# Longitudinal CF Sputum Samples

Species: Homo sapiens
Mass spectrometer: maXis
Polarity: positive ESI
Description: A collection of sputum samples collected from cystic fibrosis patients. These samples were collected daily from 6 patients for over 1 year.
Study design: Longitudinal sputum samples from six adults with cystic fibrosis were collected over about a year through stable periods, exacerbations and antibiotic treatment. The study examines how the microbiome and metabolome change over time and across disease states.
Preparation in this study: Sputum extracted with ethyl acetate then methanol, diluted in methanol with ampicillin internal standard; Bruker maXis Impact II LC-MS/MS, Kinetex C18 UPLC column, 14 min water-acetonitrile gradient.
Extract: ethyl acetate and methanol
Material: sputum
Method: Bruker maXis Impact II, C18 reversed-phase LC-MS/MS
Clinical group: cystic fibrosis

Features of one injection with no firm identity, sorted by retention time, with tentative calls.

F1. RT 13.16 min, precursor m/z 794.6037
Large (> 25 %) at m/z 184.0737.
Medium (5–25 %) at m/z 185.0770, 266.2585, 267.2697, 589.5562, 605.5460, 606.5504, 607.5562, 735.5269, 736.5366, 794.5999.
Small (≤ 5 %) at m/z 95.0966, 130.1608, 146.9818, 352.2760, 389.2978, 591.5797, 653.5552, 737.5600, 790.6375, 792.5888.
Ion formula probably C44H86NNaO7P+. (p = 0.51).
Peak formulas, by exact mass: 146.9818 C2H5NaO4P+ | 589.5562 C39H73O3+ | 735.5269 C41H77NaO7P+ | 794.5999 C44H86NNaO7P+ (precursor)

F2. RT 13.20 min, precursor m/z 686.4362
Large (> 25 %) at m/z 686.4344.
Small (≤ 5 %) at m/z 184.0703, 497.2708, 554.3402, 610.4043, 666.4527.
Ion formula probably C36H65NO9P+. This scan alone may not settle the call.

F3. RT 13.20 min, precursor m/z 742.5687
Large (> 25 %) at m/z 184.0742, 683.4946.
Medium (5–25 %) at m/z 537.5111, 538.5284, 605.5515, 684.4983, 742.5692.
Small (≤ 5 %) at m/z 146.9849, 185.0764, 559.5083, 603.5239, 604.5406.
Likely the lipid PC O-34:3 (C42H80NO7P, [M+H]+). (p = 0.75).
Peak formulas, by exact mass: 146.9849 C4H4O4P+ | 184.0742 C5H15NO4P+ | 605.5515 C39H73O4+ | 742.5692 C42H81NO7P+ (precursor)

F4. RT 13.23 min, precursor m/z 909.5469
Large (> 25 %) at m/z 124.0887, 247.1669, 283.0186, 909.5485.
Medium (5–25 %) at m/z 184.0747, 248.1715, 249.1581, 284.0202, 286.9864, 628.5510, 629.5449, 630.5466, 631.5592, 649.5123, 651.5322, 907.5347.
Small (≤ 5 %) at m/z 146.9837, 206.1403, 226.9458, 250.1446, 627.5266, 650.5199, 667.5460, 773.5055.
Likely formula C47H83O13P ([M+Na]+, ion C47H83NaO13P+). Likely class: Glycerophospholipids. This scan alone may not settle the call. (p = 0.85).
Peak formulas, by exact mass: 247.1669 C14H24NaO2+ | 283.0186 C6H13NaO9P+ | 909.5485 C47H83NaO13P+ (precursor)

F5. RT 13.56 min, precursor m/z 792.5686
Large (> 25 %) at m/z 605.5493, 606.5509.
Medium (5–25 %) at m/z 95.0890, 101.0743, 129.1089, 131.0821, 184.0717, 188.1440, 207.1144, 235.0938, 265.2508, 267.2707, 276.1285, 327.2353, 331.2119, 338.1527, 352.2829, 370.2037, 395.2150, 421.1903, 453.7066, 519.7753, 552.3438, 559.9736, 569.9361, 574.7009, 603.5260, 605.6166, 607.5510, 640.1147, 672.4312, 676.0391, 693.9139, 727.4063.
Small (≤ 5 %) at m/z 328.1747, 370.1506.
Ion formula probably C42H83NO10P+. (p = 0.69).
Peak formulas, by exact mass: 188.1440 C13H18N+ | 207.1144 C9H20O3P+ | 265.2508 C18H33O+ | 328.1747 C16H26NO6+ | 331.2119 C17H31O6+ | 352.2829 C21H38NO3+ | 605.5493 C39H73O4+
